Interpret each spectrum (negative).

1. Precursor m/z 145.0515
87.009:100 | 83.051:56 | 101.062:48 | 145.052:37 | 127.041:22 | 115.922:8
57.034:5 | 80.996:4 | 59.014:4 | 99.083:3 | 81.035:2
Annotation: Tentative composition C6H9O4-. (p = 0.90). RT 1541 s. Collision energy 30.
Annotated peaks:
  57.034 C3H5O-
  83.051 C5H7O-
  87.009 C3H3O3-
  101.062 C5H9O2-
  127.041 C6H7O3-
  145.052 C6H9O4- precursor

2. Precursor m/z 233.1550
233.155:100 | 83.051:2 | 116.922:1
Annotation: The ion is C15H21O2-. This scan alone may not settle the call. (p = 0.91). RT 1543 s. Collision energy 30.
Annotated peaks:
  83.051 C5H7O-
  233.155 C15H21O2- precursor

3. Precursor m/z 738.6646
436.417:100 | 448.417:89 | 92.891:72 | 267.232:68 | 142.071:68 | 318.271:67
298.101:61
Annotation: Tentative composition C45H88NO6-. This scan alone may not settle the call. RT 1536 s. Collision energy 30.

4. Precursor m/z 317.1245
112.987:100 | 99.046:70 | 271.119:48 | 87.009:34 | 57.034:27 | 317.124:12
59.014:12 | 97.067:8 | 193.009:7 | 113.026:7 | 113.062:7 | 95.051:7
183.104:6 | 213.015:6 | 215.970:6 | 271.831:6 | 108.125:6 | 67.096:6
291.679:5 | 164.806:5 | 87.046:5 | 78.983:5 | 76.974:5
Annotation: The ion is C14H21O8-. This scan alone may not settle the call. (p = 0.92). RT 1543 s. Collision energy 30.
Annotated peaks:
  57.034 C3H5O-
  59.014 C2H3O2-
  87.009 C3H3O3-
  87.046 C4H7O2-
  95.051 C6H7O-
  97.067 C6H9O-
  99.046 C5H7O2-
  183.104 C10H15O3-
  271.119 C13H19O6-
  317.124 C14H21O8- precursor

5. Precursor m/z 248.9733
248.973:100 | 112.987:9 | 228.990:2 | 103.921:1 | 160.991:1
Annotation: Reads as inorganic or metal-containing ion. (p = 0.65). RT 1541 s. Collision energy 30.

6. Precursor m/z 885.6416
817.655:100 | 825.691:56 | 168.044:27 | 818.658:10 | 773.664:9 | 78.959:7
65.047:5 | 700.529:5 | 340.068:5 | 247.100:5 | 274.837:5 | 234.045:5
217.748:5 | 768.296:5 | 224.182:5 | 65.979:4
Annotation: Tentative composition C47H96Cl2N2O6P-. Another ion of the same compound would help confirm this. RT 1541 s. Collision energy 30.

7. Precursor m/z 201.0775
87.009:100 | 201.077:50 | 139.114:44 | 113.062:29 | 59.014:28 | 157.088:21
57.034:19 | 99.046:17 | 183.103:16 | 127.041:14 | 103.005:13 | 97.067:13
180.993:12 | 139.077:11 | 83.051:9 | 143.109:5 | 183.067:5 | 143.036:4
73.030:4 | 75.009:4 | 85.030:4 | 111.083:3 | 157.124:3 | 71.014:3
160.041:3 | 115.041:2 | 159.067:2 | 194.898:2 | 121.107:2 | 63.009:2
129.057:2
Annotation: Tentative composition C9H13O5-. (p = 0.85). RT 1544 s. Collision energy 30.
Annotated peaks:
  57.034 C3H5O-
  59.014 C2H3O2-
  73.030 C3H5O2-
  83.051 C5H7O-
  87.009 C3H3O3-
  97.067 C6H9O-
  99.046 C5H7O2-
  103.005 C3H3O4-
  127.041 C6H7O3-
  139.077 C8H11O2-
  143.036 C6H7O4-
  157.088 C8H13O3-
  183.067 C9H11O4-
  201.077 C9H13O5- precursor

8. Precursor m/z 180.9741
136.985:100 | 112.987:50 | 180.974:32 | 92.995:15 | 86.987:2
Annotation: Reads as inorganic or metal-containing ion. (p = 0.80). RT 1535 s. Collision energy 30.

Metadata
Organism or sample type: Homo sapiens
Acquired on: Thermo Q Exactive Orbitrap
Extract: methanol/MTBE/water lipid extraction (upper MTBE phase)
Strain: MiaPaCa-2
Material: pancreatic cancer cells
This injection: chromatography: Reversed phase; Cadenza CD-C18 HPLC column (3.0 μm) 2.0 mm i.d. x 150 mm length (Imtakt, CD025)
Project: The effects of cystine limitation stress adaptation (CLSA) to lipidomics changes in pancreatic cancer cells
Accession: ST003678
